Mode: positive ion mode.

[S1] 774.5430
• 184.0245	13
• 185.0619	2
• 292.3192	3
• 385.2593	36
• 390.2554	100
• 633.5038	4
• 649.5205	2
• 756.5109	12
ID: Composition C45H77NO7P+; not identified further. Likely class: Glycerophospholipids. A better scan would help confirm this. tR 1191 s.
Annotated peaks: 756.5109 C45H73O7P+•

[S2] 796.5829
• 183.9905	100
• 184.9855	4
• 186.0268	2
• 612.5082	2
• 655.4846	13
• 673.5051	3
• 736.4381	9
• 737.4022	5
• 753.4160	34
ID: Tentative composition C45H83NO8P+. A better scan would help confirm this. tR 1193 s.

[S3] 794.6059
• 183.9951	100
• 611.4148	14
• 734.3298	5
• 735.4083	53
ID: Ion C46H85NO7P+, likely [M+H]+ of C46H84NO7P; structure open. Likely class: Glycerophospholipids. A better scan would help confirm this. tR 1203 s.

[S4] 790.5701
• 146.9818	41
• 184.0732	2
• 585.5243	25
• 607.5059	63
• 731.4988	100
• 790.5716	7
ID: Ion C44H82NNaO7P+, likely [M+Na]+ of C44H82NO7P; structure open. Likely class: Glycerophospholipids. tR 1203 s.
Annotated peaks: 790.5716 precursor; 731.4988 C41H73NaO7P+; 585.5243 C39H69O3+; 146.9818 C2H5NaO4P+

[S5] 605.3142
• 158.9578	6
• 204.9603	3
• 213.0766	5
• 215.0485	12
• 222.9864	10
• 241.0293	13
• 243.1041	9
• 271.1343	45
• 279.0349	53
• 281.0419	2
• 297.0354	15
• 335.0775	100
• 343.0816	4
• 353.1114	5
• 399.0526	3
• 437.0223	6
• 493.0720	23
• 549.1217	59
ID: Composition C33H51O6P2+; not identified further. A better scan would help confirm this. tR 1204 s.

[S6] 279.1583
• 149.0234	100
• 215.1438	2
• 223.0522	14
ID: Ion C16H23O4+, likely [M+H]+ of C16H22O4; structure open. Likely class: Benzene and substituted derivatives. tR 1211 s.
Candidates for C16H22O4 [M+H]+, with the chance of each: Dibutyl phthalate, CCCCOC(=O)c1ccccc1C(=O)OCCCC: 27%; Diisobutyl phthalate, CC(C)COC(=O)c1ccccc1C(=O)OCC(C)C: 6%; Octyl hydrogen phthalate, CCCCCCCCOC(=O)c1ccccc1C(=O)O: 4%; none of these: 63%
Annotated peaks: 149.0234 C8H5O3+

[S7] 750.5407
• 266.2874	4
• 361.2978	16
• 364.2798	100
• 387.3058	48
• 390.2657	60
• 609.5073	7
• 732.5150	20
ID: Tentative composition C43H77NO7P+. A better scan would help confirm this. tR 1215 s.

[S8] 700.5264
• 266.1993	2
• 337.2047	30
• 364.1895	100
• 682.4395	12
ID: Probably PE 34:1, C39H76NO8P, as [M+H-H2O]+. A better scan would help confirm this. tR 1231 s.
Annotated peaks: 364.1895 C16H31NO6P+; 337.2047 C22H27NO2+•

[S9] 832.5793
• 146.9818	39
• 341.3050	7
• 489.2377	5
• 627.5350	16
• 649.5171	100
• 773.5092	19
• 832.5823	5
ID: A weak lead: PC 38:4, C46H84NO8P, [M+Na]+. tR 1243 s.
Annotated peaks: 832.5823 precursor; 773.5092 C43H75NaO8P+; 627.5350 C41H71O4+; 489.2377 C25H39NaO6P+; 341.3050 C21H41O3+; 146.9818 C2H5NaO4P+

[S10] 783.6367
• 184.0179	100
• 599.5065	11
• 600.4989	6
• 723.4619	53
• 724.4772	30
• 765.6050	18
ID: Probably SM 40:3;O2, C45H87N2O6P, as [M+H]+. A better scan would help confirm this. tR 1245 s.
Annotated peaks: 765.6050 C45H84NO6P+•

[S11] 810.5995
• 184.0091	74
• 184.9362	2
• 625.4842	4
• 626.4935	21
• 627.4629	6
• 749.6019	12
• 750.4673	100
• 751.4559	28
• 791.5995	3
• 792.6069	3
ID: Tentative composition C46H85NO8P+. A better scan would help confirm this. Some main peaks are unassigned, so the spectrum may be mixed. tR 1267 s.

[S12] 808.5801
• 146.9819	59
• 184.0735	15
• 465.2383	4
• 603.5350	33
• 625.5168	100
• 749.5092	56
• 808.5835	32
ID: Tentative composition C44H84NNaO8P+. tR 1267 s.
Annotated peaks: 808.5835 precursor; 749.5092 C41H75NaO8P+; 603.5350 C39H71O4+; 146.9819 C2H5NaO4P+

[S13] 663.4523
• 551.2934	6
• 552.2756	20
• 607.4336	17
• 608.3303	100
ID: Composition C42H64O4P+; not identified further. A better scan would help confirm this. Some main peaks are unassigned, so the spectrum may be mixed. tR 1270 s.

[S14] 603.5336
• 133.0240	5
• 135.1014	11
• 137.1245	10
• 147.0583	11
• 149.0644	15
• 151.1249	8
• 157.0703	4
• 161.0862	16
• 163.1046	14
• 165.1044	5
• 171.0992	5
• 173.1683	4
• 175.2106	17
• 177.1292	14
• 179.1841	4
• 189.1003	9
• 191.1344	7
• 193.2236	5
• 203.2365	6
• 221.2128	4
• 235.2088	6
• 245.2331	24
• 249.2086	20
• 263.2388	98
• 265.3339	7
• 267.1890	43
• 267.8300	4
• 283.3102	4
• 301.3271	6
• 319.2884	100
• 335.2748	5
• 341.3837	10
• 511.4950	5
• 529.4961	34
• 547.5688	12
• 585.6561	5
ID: Tentative composition C39H71O4+. A better scan would help confirm this. Some main peaks are unassigned, so the spectrum may be mixed. tR 1277 s.

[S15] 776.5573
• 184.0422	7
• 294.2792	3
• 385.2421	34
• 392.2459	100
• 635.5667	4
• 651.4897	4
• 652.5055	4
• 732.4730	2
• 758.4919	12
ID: Tentative composition C45H79NO7P+. A better scan would help confirm this. tR 1287 s.

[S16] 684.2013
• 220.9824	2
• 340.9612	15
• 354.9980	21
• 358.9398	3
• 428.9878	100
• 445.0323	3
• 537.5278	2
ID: Reads as siloxane background ion. A better scan would help confirm this. tR 1296 s.

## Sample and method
Sample origin: Homo sapiens
Acquired on: LTQ Velos ETD
Method: LC-MS/MS lipidomics positive mode
Material: blood plasma
Clinical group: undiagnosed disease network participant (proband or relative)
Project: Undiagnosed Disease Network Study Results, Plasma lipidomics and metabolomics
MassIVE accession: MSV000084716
